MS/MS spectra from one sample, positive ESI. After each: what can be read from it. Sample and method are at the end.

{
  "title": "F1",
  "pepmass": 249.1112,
  "ms2": [[133.0653,100,"C9H9O+ (loss of C5H8O3)"],[249.1134,43,"C14H17O4+ precursor"]]
}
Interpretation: Ion formula probably C14H17O4+. A better scan would help confirm this. tR 75 s.

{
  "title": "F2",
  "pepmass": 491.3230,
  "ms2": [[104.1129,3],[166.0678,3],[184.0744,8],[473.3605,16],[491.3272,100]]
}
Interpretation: Ion formula probably C24H48N2O6P+. A better scan would help confirm this. tR 73 s.

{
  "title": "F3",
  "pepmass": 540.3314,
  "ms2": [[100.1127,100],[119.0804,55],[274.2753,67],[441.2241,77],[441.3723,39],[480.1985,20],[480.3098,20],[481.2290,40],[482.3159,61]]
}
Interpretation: Precursor loses C2H4O2 to 480.3098. Low-mass fragments fit 100.1127 C6H14N+. tR 68 s.

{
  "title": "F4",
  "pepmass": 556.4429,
  "ms2": [[89.0612,5],[133.0864,10,"C6H13O3+"],[177.1127,5,"C8H17O4+"],[221.1382,2,"C10H21O5+"],[327.1992,2],[371.2277,39,"C16H35O9+ (loss of C12H27N)"],[415.2799,2],[497.3374,2],[498.3474,13],[503.4140,2],[521.4240,12],[526.3058,4],[539.4256,9],[556.4430,100,"C28H62NO9+ precursor"]]
}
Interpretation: [M+NH4]+ of C28H58O9; a weak lead is Octaethylene glycol monododecyl ether, CCCCCCCCCCCCOCCOCCOCCOCCOCCOCCOCCOCCO or something close to it. Class: Organooxygen compounds. A better scan would help confirm this. tR 91 s.
Chance of each structure for C28H58O9 [M+NH4]+: Octaethylene glycol monododecyl ether, CCCCCCCCCCCCOCCOCCOCCOCCOCCOCCOCCOCCO 0.51; CCCCCCCCCCC(C)OCCOCCOCCOCCOCCOCCOCCOCCO (in silico) 0.03; something else 0.46

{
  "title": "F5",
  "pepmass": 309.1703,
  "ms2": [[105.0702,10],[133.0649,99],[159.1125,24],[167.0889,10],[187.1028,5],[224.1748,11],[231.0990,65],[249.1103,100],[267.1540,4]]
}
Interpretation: Ion formula probably C17H25O5+. A better scan would help confirm this. tR 76 s.

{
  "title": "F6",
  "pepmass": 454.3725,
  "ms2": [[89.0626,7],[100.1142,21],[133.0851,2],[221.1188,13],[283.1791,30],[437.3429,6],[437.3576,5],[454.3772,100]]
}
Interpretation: Ion formula probably C23H52NO7+. A better scan would help confirm this. tR 78 s.

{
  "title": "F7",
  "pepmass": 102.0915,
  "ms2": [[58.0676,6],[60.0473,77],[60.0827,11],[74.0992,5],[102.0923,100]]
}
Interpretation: Ion formula probably C5H12NO+. tR 75 s.

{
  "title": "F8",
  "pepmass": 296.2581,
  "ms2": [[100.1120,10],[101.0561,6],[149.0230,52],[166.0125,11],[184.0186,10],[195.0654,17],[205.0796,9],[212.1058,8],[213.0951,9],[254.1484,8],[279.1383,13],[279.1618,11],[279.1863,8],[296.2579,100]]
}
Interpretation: Ion formula probably C18H34NO2+. tR 85 s.

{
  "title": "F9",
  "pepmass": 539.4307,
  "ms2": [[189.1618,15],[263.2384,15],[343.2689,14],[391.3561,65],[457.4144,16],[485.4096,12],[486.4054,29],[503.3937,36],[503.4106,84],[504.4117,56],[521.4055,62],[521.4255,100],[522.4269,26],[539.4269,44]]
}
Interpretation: Ion formula probably C32H59O6+. tR 97 s.

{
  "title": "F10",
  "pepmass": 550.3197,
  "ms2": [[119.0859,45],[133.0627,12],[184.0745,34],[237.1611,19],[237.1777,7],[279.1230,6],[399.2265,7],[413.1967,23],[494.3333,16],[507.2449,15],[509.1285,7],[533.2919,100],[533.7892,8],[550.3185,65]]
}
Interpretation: Precursor loses NH3 to 533.2919. Low-mass fragments fit 119.0859 C9H11+. tR 98 s.

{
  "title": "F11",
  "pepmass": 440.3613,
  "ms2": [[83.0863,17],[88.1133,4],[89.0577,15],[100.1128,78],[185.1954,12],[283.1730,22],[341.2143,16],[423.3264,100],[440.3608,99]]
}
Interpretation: Low-mass fragments fit 100.1128 C6H14N+, 83.0863 C6H11+. Tentative formulas, best first: C28H46N3O+, score 0.08. tR 71 s.

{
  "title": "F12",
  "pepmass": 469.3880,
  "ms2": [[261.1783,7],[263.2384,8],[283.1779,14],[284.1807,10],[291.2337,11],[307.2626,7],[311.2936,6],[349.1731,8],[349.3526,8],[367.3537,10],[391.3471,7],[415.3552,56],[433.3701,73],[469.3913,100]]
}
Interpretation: The ion is C28H53O5+. A better scan would help confirm this. tR 90 s.

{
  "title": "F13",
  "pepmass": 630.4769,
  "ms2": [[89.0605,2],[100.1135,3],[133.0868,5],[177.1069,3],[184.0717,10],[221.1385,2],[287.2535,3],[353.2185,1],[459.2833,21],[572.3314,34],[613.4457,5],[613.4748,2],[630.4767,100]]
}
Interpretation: The ion is C31H68NO11+. A better scan would help confirm this. tR 72 s.

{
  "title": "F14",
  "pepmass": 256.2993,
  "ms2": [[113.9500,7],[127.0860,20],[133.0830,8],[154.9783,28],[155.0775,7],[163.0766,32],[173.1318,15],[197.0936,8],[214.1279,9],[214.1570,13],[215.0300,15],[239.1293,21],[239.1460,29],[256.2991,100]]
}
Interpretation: The ion is C17H38N+. A better scan would help confirm this. Some main peaks are unassigned, so the spectrum may be mixed. tR 75 s.

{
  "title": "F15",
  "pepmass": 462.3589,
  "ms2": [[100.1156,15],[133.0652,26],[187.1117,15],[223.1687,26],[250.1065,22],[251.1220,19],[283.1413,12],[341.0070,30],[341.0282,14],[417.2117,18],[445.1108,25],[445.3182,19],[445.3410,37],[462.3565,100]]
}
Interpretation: Ion formula probably C28H48NO4+. A better scan would help confirm this. tR 68 s.

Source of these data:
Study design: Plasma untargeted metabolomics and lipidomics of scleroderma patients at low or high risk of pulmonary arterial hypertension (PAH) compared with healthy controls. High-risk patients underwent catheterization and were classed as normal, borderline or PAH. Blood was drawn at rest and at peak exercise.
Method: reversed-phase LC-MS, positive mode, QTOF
Run type: pooled QC
Title: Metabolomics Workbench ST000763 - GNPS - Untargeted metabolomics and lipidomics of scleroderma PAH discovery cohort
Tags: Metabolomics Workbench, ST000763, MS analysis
